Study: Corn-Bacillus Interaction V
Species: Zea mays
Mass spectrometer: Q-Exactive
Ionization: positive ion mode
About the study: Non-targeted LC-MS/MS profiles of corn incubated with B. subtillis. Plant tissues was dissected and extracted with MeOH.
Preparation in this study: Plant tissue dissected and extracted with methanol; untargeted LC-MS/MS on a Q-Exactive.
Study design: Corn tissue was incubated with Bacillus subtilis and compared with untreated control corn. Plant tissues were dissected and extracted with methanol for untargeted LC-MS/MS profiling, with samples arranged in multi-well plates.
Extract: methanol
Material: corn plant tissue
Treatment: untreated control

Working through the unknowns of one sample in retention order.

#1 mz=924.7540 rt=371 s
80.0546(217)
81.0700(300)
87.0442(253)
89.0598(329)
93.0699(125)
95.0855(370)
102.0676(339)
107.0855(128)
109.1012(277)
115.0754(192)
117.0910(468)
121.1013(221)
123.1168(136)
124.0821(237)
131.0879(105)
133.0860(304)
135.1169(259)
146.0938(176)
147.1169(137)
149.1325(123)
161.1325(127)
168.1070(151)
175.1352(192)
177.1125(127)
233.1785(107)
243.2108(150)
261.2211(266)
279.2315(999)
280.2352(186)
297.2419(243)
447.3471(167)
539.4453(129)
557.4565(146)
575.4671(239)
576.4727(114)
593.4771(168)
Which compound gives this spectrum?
Ion formula probably C54H102NO10+. This scan alone may not settle the call.
Peak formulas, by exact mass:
  81.0700 C6H9+
  87.0442 C4H7O2+
  93.0699 C7H9+
  95.0855 C7H11+
  107.0855 C8H11+
  109.1012 C8H13+
  115.0754 C6H11O2+
  117.0910 C6H13O2+
  121.1013 C9H13+
  123.1168 C9H15+
  135.1169 C10H15+
  147.1169 C11H15+
  149.1325 C11H17+
  161.1325 C12H17+
  175.1352 C12H17N+•
  233.1785 C15H23NO+•
  243.2108 C18H27+
  261.2211 C18H29O+
  279.2315 C18H31O2+
  297.2419 C18H33O3+
  447.3471 C28H47O4+
  575.4671 C36H63O5+
  593.4771 C36H65O6+

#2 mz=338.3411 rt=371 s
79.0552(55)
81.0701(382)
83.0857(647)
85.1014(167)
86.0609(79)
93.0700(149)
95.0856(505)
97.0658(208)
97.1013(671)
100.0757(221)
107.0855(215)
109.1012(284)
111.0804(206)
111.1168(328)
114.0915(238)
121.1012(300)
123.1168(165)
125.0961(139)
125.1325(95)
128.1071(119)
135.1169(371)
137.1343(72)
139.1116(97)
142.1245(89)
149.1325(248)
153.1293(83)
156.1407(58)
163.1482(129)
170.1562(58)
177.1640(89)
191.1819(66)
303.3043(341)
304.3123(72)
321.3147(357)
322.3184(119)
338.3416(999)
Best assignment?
C22H44NO+; most likely C22H43NO as [M+H]+. No structure assigned. Class: Fatty Acyls.
Peak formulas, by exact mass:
  79.0552 C6H7+
  81.0701 C6H9+
  83.0857 C6H11+
  85.1014 C6H13+
  86.0609 C4H8NO+
  93.0700 C7H9+
  95.0856 C7H11+
  97.0658 C6H9O+
  97.1013 C7H13+
  100.0757 C5H10NO+
  107.0855 C8H11+
  109.1012 C8H13+
  111.0804 C7H11O+
  111.1168 C8H15+
  114.0915 C6H12NO+
  121.1012 C9H13+
  123.1168 C9H15+
  125.0961 C8H13O+
  125.1325 C9H17+
  128.1071 C7H14NO+
  135.1169 C10H15+
  139.1116 C9H15O+
  149.1325 C11H17+
  163.1482 C12H19+
  177.1640 C13H21+
  303.3043 C22H39+ loss of H2O + NH3
  321.3147 C22H41O+ loss of NH3
  338.3416 precursor

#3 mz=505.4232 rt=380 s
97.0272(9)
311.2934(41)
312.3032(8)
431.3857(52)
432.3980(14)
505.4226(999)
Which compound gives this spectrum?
C30H58NaO4+; most likely C30H58O4 as [M+Na]+. No structure assigned. This ion alone may not settle the call.
Peak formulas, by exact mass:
  311.2934 C20H39O2+
  431.3857 C27H52NaO2+ loss of C3H6O2
  432.3980 C29H52O2+•
  505.4226 precursor
